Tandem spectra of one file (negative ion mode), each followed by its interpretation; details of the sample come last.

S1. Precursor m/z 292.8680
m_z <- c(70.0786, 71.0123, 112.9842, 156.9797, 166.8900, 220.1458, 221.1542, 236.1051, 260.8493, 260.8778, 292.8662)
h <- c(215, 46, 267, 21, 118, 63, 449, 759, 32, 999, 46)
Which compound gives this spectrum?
Likely inorganic or metal-containing ion. Confidence 0.80. The spectrum may be mixed. Retention time: 1699 s. Energy setting: 21.5.

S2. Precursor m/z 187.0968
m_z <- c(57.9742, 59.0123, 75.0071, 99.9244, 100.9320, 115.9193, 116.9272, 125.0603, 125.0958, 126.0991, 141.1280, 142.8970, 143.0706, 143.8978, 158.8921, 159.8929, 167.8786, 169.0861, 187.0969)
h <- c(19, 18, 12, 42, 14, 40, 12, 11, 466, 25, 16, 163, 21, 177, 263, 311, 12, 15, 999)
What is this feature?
Likely inorganic or metal-containing ion. A better scan would help confirm this. Confidence 0.78. Retention time: 1700 s. Energy setting: 21.5.

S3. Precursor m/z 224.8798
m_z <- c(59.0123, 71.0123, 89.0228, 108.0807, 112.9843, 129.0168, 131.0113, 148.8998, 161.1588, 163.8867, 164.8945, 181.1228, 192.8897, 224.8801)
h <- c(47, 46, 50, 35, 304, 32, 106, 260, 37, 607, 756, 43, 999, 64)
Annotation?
Likely inorganic or metal-containing ion. Confidence 0.80. Retention time: 1700 s. Energy setting: 21.5.

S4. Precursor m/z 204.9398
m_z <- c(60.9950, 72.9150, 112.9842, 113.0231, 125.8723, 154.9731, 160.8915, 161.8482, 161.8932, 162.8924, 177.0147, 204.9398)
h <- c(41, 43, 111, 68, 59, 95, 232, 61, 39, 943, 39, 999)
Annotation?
Likely inorganic or metal-containing ion. Confidence 0.80. Retention time: 1696 s. Energy setting: 21.5.

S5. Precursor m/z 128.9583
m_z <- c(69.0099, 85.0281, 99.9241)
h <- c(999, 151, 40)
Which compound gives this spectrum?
Likely inorganic or metal-containing ion. A better scan would help confirm this. Confidence 0.78. The spectrum may be mixed. Retention time: 1701 s. Energy setting: 21.5.

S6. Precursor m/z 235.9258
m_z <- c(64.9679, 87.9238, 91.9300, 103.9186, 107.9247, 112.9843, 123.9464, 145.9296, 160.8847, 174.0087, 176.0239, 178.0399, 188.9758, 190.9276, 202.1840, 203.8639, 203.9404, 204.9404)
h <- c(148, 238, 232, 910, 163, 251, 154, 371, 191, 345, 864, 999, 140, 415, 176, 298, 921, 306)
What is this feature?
Likely inorganic or metal-containing ion. Confidence 0.80. Retention time: 1697 s. Energy setting: 21.5.

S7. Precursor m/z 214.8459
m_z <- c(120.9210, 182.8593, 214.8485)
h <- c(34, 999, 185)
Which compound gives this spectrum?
Likely inorganic or metal-containing ion. A better scan would help confirm this. Confidence 0.78. The spectrum may be mixed. Retention time: 1692 s. Energy setting: 21.5.

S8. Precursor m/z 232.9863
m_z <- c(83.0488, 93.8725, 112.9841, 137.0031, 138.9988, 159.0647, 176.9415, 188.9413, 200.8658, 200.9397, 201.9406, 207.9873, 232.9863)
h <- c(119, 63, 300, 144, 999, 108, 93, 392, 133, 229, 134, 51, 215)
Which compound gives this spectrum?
Likely inorganic or metal-containing ion. Confidence 0.80. The spectrum may be mixed. Retention time: 1699 s. Energy setting: 21.5.

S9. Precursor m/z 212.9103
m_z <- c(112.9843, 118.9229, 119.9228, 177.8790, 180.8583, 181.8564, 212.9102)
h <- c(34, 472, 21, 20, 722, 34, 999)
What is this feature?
Likely inorganic or metal-containing ion. Confidence 0.80. Retention time: 1700 s. Energy setting: 21.5.

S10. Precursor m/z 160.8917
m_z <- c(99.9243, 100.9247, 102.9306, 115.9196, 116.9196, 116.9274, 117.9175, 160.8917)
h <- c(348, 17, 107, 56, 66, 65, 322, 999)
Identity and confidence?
Likely inorganic or metal-containing ion. Confidence 0.80. The spectrum may be mixed. Retention time: 1693 s. Energy setting: 21.5.

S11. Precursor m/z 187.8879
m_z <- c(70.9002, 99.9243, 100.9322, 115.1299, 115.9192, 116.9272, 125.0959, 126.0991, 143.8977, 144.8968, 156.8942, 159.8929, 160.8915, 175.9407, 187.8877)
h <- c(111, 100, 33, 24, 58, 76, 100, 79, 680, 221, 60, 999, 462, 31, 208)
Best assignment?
Likely inorganic or metal-containing ion. Confidence 0.80. Retention time: 1696 s. Energy setting: 21.5.

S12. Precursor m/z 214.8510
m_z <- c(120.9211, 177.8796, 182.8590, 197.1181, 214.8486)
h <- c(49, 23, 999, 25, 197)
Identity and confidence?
Likely inorganic or metal-containing ion. A better scan would help confirm this. Confidence 0.78. The spectrum may be mixed. Retention time: 1692 s. Energy setting: 21.5.

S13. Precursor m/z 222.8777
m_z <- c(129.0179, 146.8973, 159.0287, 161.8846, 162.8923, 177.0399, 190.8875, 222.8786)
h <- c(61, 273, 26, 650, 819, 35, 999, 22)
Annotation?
Likely inorganic or metal-containing ion. Confidence 0.80. Retention time: 1700 s. Energy setting: 21.5.

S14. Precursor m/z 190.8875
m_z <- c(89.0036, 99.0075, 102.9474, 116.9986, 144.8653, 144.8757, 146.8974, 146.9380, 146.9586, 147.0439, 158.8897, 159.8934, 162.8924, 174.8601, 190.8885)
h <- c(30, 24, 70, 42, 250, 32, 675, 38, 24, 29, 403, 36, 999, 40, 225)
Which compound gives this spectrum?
Likely inorganic or metal-containing ion. Confidence 0.80. The spectrum may be mixed. Retention time: 1701 s. Energy setting: 21.5.

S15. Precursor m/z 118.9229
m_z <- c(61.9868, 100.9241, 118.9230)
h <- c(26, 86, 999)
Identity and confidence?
Likely inorganic or metal-containing ion. A better scan would help confirm this. Confidence 0.78. The spectrum may be mixed. Retention time: 1696 s. Energy setting: 21.5.

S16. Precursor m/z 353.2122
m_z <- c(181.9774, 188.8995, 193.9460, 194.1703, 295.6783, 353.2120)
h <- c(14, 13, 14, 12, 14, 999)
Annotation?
Composition C23H29O3-; not identified further. A better scan would help confirm this. Retention time: 1694 s. Energy setting: 21.5.

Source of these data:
Source: Solanum lycopersicum
Acquired on: Thermo Q Exactive Plus Orbitrap
Sample metadata: treatment: hypoxia (48 h waterlogging); method: C30 reversed phase, negative mode; extract: isopropanol/chloroform/methanol lipid extraction; strain: Moneymaker; material: roots
Data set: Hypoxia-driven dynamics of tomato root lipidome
